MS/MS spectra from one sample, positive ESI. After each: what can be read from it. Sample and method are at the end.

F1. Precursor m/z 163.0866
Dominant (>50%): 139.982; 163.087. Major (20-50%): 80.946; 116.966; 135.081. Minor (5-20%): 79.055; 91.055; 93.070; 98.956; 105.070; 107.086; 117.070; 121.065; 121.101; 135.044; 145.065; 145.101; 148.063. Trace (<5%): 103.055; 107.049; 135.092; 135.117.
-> Ion formula probably C9H11N2O+. It comes off at 287 s.

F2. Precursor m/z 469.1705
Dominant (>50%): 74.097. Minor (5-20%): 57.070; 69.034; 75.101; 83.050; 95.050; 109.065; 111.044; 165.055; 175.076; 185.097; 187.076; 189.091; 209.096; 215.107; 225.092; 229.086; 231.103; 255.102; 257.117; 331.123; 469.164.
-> Small ions: 111.044 C6H7O2+, 109.065 C7H9O+, 95.050 C6H7O+, 74.097 C4H12N+, 57.070 C4H9+. It comes off at 275 s.

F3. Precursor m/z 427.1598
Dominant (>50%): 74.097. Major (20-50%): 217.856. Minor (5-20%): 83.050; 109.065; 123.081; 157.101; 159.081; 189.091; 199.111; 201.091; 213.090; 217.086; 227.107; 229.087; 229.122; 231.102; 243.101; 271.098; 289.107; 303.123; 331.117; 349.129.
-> Ion formula probably C20H27O10+. It comes off at 288 s.
Annotated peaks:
- 349.129 C18H21O7+
- 303.123 C17H19O5+
- 289.107 C16H17O5+
- 243.101 C15H15O3+
- 231.102 C14H15O3+
- 229.122 C15H17O2+
- 229.087 C14H13O3+
- 227.107 C15H15O2+
- 217.086 C13H13O3+
- 201.091 C13H13O2+
- 199.111 C14H15O+
- 189.091 C12H13O2+
- 159.081 C11H11O+
- 157.101 C12H13+
- 123.081 C8H11O+
- 109.065 C7H9O+
- 83.050 C5H7O+

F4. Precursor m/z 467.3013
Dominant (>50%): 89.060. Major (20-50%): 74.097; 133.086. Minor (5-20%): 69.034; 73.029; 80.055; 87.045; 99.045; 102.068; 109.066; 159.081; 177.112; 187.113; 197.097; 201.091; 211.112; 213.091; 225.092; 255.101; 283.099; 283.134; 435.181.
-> Small ions: 133.086 C6H13O3+, 89.060 C4H9O2+, 87.045 C4H7O2+, 74.097 C4H12N+, 73.029 C3H5O2+. It comes off at 286 s.

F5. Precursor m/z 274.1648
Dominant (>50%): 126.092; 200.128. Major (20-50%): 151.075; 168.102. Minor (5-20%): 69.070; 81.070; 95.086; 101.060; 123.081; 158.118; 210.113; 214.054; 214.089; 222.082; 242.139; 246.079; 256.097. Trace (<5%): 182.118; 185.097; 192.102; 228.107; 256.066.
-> C13H24NO5+; most likely C13H23NO5 as [M+H]+. No structure assigned. It comes off at 292 s.
Annotated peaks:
- 242.139 C12H20NO4+
- 210.113 C11H16NO3+
- 200.128 C10H18NO3+
- 192.102 C11H14NO2+
- 185.097 C13H13O+
- 182.118 C10H16NO2+
- 168.102 C9H14NO2+
- 158.118 C8H16NO2+
- 126.092 C7H12NO+
- 123.081 C8H11O+
- 101.060 C5H9O2+
- 95.086 C7H11+
- 81.070 C6H9+
- 69.070 C5H9+

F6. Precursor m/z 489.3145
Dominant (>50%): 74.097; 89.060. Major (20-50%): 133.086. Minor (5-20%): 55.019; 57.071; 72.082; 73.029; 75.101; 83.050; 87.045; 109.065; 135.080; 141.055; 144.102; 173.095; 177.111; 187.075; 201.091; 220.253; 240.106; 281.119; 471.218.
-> Small ions: 144.102 C7H14NO2+, 141.055 C7H9O3+, 133.086 C6H13O3+, 109.065 C7H9O+, 89.060 C4H9O2+, 87.045 C4H7O2+, 83.050 C5H7O+, 74.097 C4H12N+. It comes off at 292 s.

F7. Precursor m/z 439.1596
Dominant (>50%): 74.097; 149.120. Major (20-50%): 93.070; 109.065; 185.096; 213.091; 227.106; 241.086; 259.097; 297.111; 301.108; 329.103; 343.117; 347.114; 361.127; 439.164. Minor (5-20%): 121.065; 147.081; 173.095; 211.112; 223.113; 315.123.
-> Ion formula probably C21H27O10+. It comes off at 287 s.
Annotated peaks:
- 439.164 C21H27O10+ (precursor)
- 347.114 C18H19O7+
- 329.103 C18H17O6+
- 315.123 C18H19O5+
- 301.108 C17H17O5+
- 259.097 C15H15O4+
- 241.086 C15H13O3+
- 227.106 C15H15O2+
- 223.113 C16H15O+
- 213.091 C14H13O2+
- 211.112 C15H15O+
- 185.096 C13H13O+
- 147.081 C10H11O+
- 121.065 C8H9O+
- 109.065 C7H9O+
- 93.070 C7H9+

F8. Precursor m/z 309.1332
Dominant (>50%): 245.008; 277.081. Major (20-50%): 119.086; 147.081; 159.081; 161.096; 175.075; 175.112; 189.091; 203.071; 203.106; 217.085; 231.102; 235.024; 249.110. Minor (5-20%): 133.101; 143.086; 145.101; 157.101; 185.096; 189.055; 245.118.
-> C16H21O6+; most likely C16H20O6 as [M+H]+. No structure assigned. It comes off at 293 s.
Annotated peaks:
- 245.118 C15H17O3+
- 231.102 C14H15O3+
- 217.085 C13H13O3+
- 203.106 C13H15O2+
- 203.071 C12H11O3+
- 189.091 C12H13O2+
- 189.055 C11H9O3+
- 185.096 C13H13O+
- 175.112 C12H15O+
- 175.075 C11H11O2+
- 161.096 C11H13O+
- 159.081 C11H11O+
- 157.101 C12H13+
- 147.081 C10H11O+
- 145.101 C11H13+
- 143.086 C11H11+
- 133.101 C10H13+
- 119.086 C9H11+

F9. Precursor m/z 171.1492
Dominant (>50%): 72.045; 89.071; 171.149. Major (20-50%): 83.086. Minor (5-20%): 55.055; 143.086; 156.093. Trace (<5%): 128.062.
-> C9H19N2O+; most likely C9H18N2O as [M+H]+. No structure assigned. It comes off at 283 s.
Candidates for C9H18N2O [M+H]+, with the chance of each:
- 3-Cyclohexyl-1,1-dimethylurea, CN(C)C(=O)NC1CCCCC1 14%
- not listed 86%
Annotated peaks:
- 171.149 C9H19N2O+ (precursor)
- 89.071 C3H9N2O+
- 83.086 C6H11+
- 72.045 C3H6NO+
- 55.055 C4H7+

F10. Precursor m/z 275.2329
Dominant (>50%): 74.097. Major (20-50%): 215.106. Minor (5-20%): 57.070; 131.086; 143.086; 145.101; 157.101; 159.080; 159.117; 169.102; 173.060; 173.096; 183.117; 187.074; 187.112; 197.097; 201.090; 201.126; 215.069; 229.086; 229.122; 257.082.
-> Small ions: 74.097 C4H12N+, 57.070 C4H9+. It comes off at 289 s.

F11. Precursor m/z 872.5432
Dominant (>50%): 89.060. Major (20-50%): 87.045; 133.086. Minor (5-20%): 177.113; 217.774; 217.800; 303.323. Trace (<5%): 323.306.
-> Likely OCCOCCOCCOCCOCCOCCOCCOCCOCCOCCOCCOCCOCCOCCOCCOCCOCCOCCOCCO (C38H78O20, [M+NH4]+). It comes off at 280 s.
Candidates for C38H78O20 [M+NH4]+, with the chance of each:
- OCCOCCOCCOCCOCCOCCOCCOCCOCCOCCOCCOCCOCCOCCOCCOCCOCCOCCOCCO 71%
- not listed 29%
Annotated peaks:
- 177.113 C8H17O4+
- 133.086 C6H13O3+
- 89.060 C4H9O2+
- 87.045 C4H7O2+

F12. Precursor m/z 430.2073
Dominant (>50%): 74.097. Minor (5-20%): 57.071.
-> Ion formula probably C20H32NO9+. It comes off at 294 s.
Annotated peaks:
- 74.097 C4H12N+
- 57.071 C4H9+

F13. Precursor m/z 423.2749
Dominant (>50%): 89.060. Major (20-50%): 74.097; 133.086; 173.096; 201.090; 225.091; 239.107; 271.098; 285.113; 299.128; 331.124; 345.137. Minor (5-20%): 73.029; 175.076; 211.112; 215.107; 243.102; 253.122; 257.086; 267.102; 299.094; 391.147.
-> Small ions: 133.086 C6H13O3+, 89.060 C4H9O2+, 74.097 C4H12N+, 73.029 C3H5O2+. It comes off at 274 s.

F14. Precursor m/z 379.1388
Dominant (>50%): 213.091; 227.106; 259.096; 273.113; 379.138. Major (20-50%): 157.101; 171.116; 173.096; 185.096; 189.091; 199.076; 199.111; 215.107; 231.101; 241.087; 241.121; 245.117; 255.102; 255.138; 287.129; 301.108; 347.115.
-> C19H23O8+; most likely C19H22O8 as [M+H]+. No structure assigned. It comes off at 279 s.
Annotated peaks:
- 379.138 C19H23O8+ (precursor)
- 301.108 C17H17O5+
- 287.129 C17H19O4+
- 273.113 C16H17O4+
- 259.096 C15H15O4+
- 255.138 C17H19O2+
- 255.102 C16H15O3+
- 245.117 C15H17O3+
- 241.087 C15H13O3+
- 231.101 C14H15O3+
- 227.106 C15H15O2+
- 215.107 C14H15O2+
- 213.091 C14H13O2+
- 199.111 C14H15O+
- 199.076 C13H11O2+
- 189.091 C12H13O2+
- 185.096 C13H13O+
- 173.096 C12H13O+
- 157.101 C12H13+

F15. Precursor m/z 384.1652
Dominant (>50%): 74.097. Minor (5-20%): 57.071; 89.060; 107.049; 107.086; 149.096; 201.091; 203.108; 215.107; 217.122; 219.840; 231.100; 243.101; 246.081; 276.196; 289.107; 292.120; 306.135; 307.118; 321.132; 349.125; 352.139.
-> Ion formula probably C18H26NO8+. It comes off at 290 s.
Annotated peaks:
- 307.118 C16H19O6+
- 306.135 C16H20NO5+
- 292.120 C15H18NO5+
- 243.101 C15H15O3+
- 217.122 C14H17O2+
- 215.107 C14H15O2+
- 203.108 C13H15O2+
- 201.091 C13H13O2+
- 149.096 C10H13O+
- 107.086 C8H11+
- 107.049 C7H7O+
- 89.060 C4H9O2+
- 74.097 C4H12N+
- 57.071 C4H9+

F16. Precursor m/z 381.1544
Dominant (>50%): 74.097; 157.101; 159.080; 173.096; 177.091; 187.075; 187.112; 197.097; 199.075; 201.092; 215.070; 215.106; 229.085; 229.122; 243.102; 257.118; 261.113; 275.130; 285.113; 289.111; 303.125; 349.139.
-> C19H25O8+; most likely C19H24O8 as [M+H]+. No structure assigned. It comes off at 278 s.
Annotated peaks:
- 285.113 C17H17O4+
- 261.113 C15H17O4+
- 257.118 C16H17O3+
- 243.102 C15H15O3+
- 229.122 C15H17O2+
- 215.106 C14H15O2+
- 215.070 C13H11O3+
- 201.092 C13H13O2+
- 199.075 C13H11O2+
- 197.097 C14H13O+
- 187.112 C13H15O+
- 187.075 C12H11O2+
- 177.091 C11H13O2+
- 173.096 C12H13O+
- 159.080 C11H11O+
- 157.101 C12H13+

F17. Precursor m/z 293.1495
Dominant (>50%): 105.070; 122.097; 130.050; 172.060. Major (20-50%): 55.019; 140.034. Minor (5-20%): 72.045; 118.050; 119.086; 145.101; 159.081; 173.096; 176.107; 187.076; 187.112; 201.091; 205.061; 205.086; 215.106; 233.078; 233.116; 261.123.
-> C15H21N2O4+; most likely C15H20N2O4 as [M+H]+. No structure assigned. It comes off at 278 s.
Annotated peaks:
- 261.123 C14H17N2O3+
- 205.086 C12H13O3+
- 205.061 C10H9N2O3+
- 201.091 C13H13O2+
- 187.112 C13H15O+
- 187.076 C12H11O2+
- 176.107 C11H14NO+
- 173.096 C12H13O+
- 172.060 C7H10NO4+
- 159.081 C11H11O+
- 145.101 C11H13+
- 140.034 C6H6NO3+
- 130.050 C5H8NO3+
- 122.097 C8H12N+
- 119.086 C9H11+
- 118.050 C4H8NO3+
- 105.070 C8H9+
- 72.045 C3H6NO+
- 55.019 C3H3O+

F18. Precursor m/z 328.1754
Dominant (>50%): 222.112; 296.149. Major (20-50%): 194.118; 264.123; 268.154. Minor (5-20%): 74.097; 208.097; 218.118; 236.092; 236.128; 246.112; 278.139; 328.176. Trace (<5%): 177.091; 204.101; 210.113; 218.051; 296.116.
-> C16H26NO6+; most likely C16H25NO6 as [M+H]+. No structure assigned. It comes off at 284 s.
Annotated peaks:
- 328.176 C16H26NO6+ (precursor)
- 296.149 C15H22NO5+
- 278.139 C15H20NO4+
- 268.154 C14H22NO4+
- 264.123 C14H18NO4+
- 222.112 C12H16NO3+
- 218.118 C13H16NO2+
- 210.113 C11H16NO3+
- 208.097 C11H14NO3+
- 194.118 C11H16NO2+
- 177.091 C11H13O2+
- 74.097 C4H12N+

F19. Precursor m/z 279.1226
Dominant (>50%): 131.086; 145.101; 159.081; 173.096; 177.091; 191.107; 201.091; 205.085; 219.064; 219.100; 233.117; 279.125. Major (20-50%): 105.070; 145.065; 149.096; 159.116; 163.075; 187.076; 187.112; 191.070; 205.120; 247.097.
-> The ion is C15H19O5+. It comes off at 287 s.
Annotated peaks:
- 279.125 C15H19O5+ (precursor)
- 247.097 C14H15O4+
- 233.117 C14H17O3+
- 201.091 C13H13O2+
- 191.107 C12H15O2+
- 187.112 C13H15O+
- 187.076 C12H11O2+
- 177.091 C11H13O2+
- 173.096 C12H13O+
- 163.075 C10H11O2+
- 159.116 C12H15+
- 159.081 C11H11O+
- 149.096 C10H13O+
- 145.101 C11H13+
- 145.065 C10H9O+
- 131.086 C10H11+
- 105.070 C8H9+

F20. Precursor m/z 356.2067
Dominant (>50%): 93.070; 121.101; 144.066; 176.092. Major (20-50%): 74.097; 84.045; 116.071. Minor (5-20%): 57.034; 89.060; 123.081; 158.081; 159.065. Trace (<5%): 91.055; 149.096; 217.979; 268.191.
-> C18H30NO6+; most likely C18H29NO6 as [M+H]+. No structure assigned. It comes off at 277 s.
Annotated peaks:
- 268.191 C15H26NO3+
- 176.092 C7H14NO4+
- 159.065 C7H11O4+
- 158.081 C7H12NO3+
- 149.096 C10H13O+
- 144.066 C6H10NO3+
- 123.081 C8H11O+
- 121.101 C9H13+
- 116.071 C5H10NO2+
- 93.070 C7H9+
- 91.055 C7H7+
- 89.060 C4H9O2+
- 84.045 C4H6NO+
- 74.097 C4H12N+
- 57.034 C3H5O+

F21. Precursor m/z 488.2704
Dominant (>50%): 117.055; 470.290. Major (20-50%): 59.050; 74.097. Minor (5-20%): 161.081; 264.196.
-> Ion formula probably C20H42NO12+. It comes off at 282 s.
Annotated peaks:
- 264.196 C16H26NO2+
- 161.081 C7H13O4+
- 117.055 C5H9O3+
- 59.050 C3H7O+

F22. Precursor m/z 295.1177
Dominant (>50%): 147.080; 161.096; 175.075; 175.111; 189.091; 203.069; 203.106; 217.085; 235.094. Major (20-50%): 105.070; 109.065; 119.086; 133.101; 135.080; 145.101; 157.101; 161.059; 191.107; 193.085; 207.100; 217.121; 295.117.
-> C15H19O6+; most likely C15H18O6 as [M+H]+. No structure assigned. It comes off at 283 s.
Annotated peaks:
- 295.117 C15H19O6+ (precursor)
- 217.085 C13H13O3+
- 191.107 C12H15O2+
- 189.091 C12H13O2+
- 175.111 C12H15O+
- 175.075 C11H11O2+
- 161.096 C11H13O+
- 157.101 C12H13+
- 147.080 C10H11O+
- 145.101 C11H13+
- 135.080 C9H11O+
- 133.101 C10H13+
- 119.086 C9H11+
- 109.065 C7H9O+
- 105.070 C8H9+

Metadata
Source given for the study: environmental samples
Instrument: Q Exactive HF
Preparation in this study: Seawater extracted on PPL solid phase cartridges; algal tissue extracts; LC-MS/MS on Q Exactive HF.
Water position: Benthos
Material: seawater dissolved organic matter
Setting: kelp forest site 1
Extract: PPL solid phase extraction
Title: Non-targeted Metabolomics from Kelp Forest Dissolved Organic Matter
